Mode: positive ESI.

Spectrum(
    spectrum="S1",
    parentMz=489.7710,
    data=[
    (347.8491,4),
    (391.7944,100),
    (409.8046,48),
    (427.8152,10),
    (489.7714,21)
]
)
Likely inorganic or metal-containing ion. RT 72 s.

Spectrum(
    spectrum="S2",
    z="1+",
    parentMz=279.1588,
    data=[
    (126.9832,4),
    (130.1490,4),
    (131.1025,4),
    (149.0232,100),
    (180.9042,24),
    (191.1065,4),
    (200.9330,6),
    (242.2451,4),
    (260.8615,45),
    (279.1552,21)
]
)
C16H23O4+; most likely C16H22O4 as [M+H]+. No structure assigned. Likely class: Benzene and substituted derivatives. RT 76 s.
Possible structures for C16H22O4 [M+H]+ (probability): 0.30 Dibutyl phthalate, CCCCOC(=O)c1ccccc1C(=O)OCCCC; 0.11 MEHP, CCCCC(CC)COC(=O)c1ccccc1C(=O)O; 0.10 Diisobutyl phthalate, CC(C)COC(=O)c1ccccc1C(=O)OCC(C)C; 0.06 Octyl hydrogen phthalate, CCCCCCCCOC(=O)c1ccccc1C(=O)O; 0.43 not listed
Peaks: m/z 149.0232 C8H5O3+

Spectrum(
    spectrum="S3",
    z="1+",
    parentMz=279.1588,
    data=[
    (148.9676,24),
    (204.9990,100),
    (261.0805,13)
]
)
Best ion formula, uncertain: C16H23O4+. This scan alone may not settle the call. Much of the strong signal is not assigned to this ion. RT 77 s.

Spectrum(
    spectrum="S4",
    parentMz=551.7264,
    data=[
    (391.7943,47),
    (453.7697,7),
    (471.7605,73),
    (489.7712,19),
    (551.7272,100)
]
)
Likely inorganic or metal-containing ion. RT 80 s.

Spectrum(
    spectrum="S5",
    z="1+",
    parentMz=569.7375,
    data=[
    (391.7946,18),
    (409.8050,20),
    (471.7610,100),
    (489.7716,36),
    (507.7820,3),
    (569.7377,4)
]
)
Likely inorganic or metal-containing ion. RT 83 s.

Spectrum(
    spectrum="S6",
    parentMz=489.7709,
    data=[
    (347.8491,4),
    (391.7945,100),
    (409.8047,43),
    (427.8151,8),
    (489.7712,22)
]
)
Likely inorganic or metal-containing ion. RT 85 s.

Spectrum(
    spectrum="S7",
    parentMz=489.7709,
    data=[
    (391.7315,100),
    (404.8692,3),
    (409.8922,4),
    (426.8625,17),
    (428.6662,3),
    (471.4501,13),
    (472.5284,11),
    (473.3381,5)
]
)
Likely inorganic or metal-containing ion. This scan alone may not settle the call. RT 87 s.

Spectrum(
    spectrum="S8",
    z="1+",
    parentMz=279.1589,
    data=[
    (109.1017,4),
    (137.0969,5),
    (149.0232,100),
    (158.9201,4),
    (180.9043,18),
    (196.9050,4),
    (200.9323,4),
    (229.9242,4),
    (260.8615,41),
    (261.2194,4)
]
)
C16H23O4+; most likely C16H22O4 as [M+H]+. No structure assigned. Likely class: Benzene and substituted derivatives. RT 87 s.
Possible structures for C16H22O4 [M+H]+ (probability): 0.30 Dibutyl phthalate, CCCCOC(=O)c1ccccc1C(=O)OCCCC; 0.11 MEHP, CCCCC(CC)COC(=O)c1ccccc1C(=O)O; 0.10 Diisobutyl phthalate, CC(C)COC(=O)c1ccccc1C(=O)OCC(C)C; 0.06 Octyl hydrogen phthalate, CCCCCCCCOC(=O)c1ccccc1C(=O)O; 0.43 not listed
Peaks: m/z 149.0232 C8H5O3+; m/z 137.0969 C9H13O+; m/z 109.1017 C8H13+

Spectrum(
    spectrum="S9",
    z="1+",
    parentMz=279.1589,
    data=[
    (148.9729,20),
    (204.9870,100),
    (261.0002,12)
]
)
Best ion formula, uncertain: C16H23O4+. This scan alone may not settle the call. Much of the strong signal is not assigned to this ion. RT 89 s.

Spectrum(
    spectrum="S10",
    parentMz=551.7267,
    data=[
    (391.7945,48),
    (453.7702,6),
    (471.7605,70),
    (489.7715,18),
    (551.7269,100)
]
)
Likely inorganic or metal-containing ion. RT 91 s.

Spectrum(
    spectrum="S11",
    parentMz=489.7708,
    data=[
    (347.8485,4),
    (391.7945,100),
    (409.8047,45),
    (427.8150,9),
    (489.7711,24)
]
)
Likely inorganic or metal-containing ion. RT 97 s.

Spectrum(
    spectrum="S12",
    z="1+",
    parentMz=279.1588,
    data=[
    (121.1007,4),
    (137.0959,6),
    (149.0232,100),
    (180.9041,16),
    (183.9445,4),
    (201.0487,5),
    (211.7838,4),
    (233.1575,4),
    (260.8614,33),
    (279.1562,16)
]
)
C16H23O4+; most likely C16H22O4 as [M+H]+. No structure assigned. Likely class: Benzene and substituted derivatives. RT 99 s.
Possible structures for C16H22O4 [M+H]+ (probability): 0.30 Dibutyl phthalate, CCCCOC(=O)c1ccccc1C(=O)OCCCC; 0.11 MEHP, CCCCC(CC)COC(=O)c1ccccc1C(=O)O; 0.10 Diisobutyl phthalate, CC(C)COC(=O)c1ccccc1C(=O)OCC(C)C; 0.06 Octyl hydrogen phthalate, CCCCCCCCOC(=O)c1ccccc1C(=O)O; 0.43 not listed
Peaks: m/z 279.1562 C16H23O4+ (precursor); m/z 149.0232 C8H5O3+; m/z 137.0959 C9H13O+

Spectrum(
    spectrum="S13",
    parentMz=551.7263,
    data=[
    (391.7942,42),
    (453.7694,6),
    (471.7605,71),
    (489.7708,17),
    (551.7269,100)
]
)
Likely inorganic or metal-containing ion. RT 103 s.

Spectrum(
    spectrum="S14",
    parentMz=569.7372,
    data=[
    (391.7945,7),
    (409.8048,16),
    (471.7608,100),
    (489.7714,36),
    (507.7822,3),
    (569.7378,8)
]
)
Likely inorganic or metal-containing ion. RT 106 s.

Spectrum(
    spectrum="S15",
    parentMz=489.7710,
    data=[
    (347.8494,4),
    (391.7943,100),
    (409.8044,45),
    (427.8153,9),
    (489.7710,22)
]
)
Likely inorganic or metal-containing ion. RT 109 s.

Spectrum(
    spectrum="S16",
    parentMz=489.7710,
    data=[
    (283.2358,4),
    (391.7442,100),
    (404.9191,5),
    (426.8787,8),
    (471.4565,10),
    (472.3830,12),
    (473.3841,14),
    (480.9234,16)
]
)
Likely inorganic or metal-containing ion. This scan alone may not settle the call. RT 110 s.

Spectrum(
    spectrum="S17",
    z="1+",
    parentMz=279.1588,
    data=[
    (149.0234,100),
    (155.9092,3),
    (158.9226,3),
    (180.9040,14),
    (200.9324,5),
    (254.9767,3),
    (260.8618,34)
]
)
C16H23O4+; most likely C16H22O4 as [M+H]+. No structure assigned. Likely class: Benzene and substituted derivatives. This scan alone may not settle the call. RT 111 s.
Possible structures for C16H22O4 [M+H]+ (probability): 0.23 Diisobutyl phthalate, CC(C)COC(=O)c1ccccc1C(=O)OCC(C)C; 0.05 Dibutyl phthalate, CCCCOC(=O)c1ccccc1C(=O)OCCCC; 0.05 Octyl hydrogen phthalate, CCCCCCCCOC(=O)c1ccccc1C(=O)O; 0.67 not listed
Peaks: m/z 149.0234 C8H5O3+

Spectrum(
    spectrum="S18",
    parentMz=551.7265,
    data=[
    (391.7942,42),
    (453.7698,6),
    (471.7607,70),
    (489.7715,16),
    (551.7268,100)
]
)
Likely inorganic or metal-containing ion. RT 115 s.

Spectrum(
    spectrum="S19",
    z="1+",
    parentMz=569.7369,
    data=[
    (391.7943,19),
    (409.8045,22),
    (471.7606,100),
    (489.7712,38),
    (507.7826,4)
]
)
Likely inorganic or metal-containing ion. RT 118 s.

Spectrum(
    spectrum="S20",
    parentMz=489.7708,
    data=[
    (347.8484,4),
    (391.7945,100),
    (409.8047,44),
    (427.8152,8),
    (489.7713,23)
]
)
Likely inorganic or metal-containing ion. RT 121 s.

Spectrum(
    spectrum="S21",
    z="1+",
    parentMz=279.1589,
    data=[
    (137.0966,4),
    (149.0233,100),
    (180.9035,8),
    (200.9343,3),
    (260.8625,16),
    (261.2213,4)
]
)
C16H23O4+; most likely C16H22O4 as [M+H]+. No structure assigned. Likely class: Benzene and substituted derivatives. RT 123 s.
Possible structures for C16H22O4 [M+H]+ (probability): 0.30 Dibutyl phthalate, CCCCOC(=O)c1ccccc1C(=O)OCCCC; 0.11 MEHP, CCCCC(CC)COC(=O)c1ccccc1C(=O)O; 0.10 Diisobutyl phthalate, CC(C)COC(=O)c1ccccc1C(=O)OCC(C)C; 0.06 Octyl hydrogen phthalate, CCCCCCCCOC(=O)c1ccccc1C(=O)O; 0.43 not listed
Peaks: m/z 149.0233 C8H5O3+

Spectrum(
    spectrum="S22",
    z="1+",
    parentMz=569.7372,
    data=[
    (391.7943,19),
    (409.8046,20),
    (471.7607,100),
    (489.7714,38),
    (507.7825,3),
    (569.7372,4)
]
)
Likely inorganic or metal-containing ion. RT 130 s.

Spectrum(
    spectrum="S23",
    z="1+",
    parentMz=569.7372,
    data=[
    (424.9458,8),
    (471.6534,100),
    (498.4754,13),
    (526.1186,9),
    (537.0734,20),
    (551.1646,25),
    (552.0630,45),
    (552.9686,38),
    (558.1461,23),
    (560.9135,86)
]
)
Likely inorganic or metal-containing ion. This scan alone may not settle the call. RT 131 s.

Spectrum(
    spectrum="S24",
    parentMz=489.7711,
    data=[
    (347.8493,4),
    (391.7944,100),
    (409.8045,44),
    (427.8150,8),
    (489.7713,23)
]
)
Likely inorganic or metal-containing ion. RT 132 s.

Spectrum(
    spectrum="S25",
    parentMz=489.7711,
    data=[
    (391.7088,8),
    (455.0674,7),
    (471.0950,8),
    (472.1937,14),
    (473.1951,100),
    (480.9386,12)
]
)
Likely inorganic or metal-containing ion. This scan alone may not settle the call. RT 134 s.

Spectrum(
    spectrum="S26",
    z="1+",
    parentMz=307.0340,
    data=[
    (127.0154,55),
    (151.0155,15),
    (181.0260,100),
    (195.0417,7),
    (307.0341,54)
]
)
Best ion formula, uncertain: C7H17O9P2+. This ion alone may not settle the call. RT 134 s.
Peaks: m/z 307.0341 C7H17O9P2+ (precursor); m/z 195.0417 C6H12O5P+; m/z 181.0260 C5H10O5P+; m/z 151.0155 C4H8O4P+; m/z 127.0154 C2H8O4P+

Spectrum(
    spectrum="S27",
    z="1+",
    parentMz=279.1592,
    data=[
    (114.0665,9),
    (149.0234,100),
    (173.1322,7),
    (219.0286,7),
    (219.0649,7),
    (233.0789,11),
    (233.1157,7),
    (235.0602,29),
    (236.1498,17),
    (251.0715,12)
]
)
Best ion formula, uncertain: C16H23O4+. Likely class: Benzene and substituted derivatives. RT 136 s.
Possible structures for C16H22O4 [M+H]+ (probability): 0.11 Dibutyl phthalate, CCCCOC(=O)c1ccccc1C(=O)OCCCC; 0.89 not listed
Peaks: m/z 173.1322 C13H17+; m/z 149.0234 C8H5O3+

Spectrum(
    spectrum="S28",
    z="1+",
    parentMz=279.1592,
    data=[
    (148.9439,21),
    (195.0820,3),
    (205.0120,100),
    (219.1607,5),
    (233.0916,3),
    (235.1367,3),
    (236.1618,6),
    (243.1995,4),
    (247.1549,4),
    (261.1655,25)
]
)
Best ion formula, uncertain: C16H23O4+. This scan alone may not settle the call. Much of the strong signal is not assigned to this ion. RT 137 s.

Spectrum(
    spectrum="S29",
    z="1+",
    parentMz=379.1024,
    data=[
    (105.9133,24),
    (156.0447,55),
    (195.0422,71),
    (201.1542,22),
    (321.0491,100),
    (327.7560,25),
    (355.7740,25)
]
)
Tentative formulas, best first: C19H15N4O5+ 0.16. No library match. RT 140 s.

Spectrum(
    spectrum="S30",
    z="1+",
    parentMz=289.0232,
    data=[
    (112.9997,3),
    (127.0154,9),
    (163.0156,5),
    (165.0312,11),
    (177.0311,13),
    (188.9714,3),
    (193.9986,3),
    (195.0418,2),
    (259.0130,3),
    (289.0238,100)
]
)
[M+H]+ of C7H14O8P2, probably COP1(=O)OCC2(CO1)COP(=O)(OC)OC2. RT 142 s.
Possible structures for C7H14O8P2 [M+H]+ (probability): 0.78 COP1(=O)OCC2(CO1)COP(=O)(OC)OC2; 0.22 not listed
Peaks: m/z 289.0238 C7H15O8P2+ (precursor); m/z 259.0130 C6H13O7P2+; m/z 195.0418 C6H12O5P+; m/z 188.9714 C2H7O6P2+; m/z 177.0311 C6H10O4P+; m/z 165.0312 C5H10O4P+; m/z 163.0156 C5H8O4P+; m/z 127.0154 C2H8O4P+; m/z 112.9997 CH6O4P+

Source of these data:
Source: Homo sapiens
Acquired on: LTQ Velos ETD
Method: lipidomics LC-MS/MS positive mode
Clinical group: undiagnosed disease patient or family member
Material: cerebrospinal fluid
Study: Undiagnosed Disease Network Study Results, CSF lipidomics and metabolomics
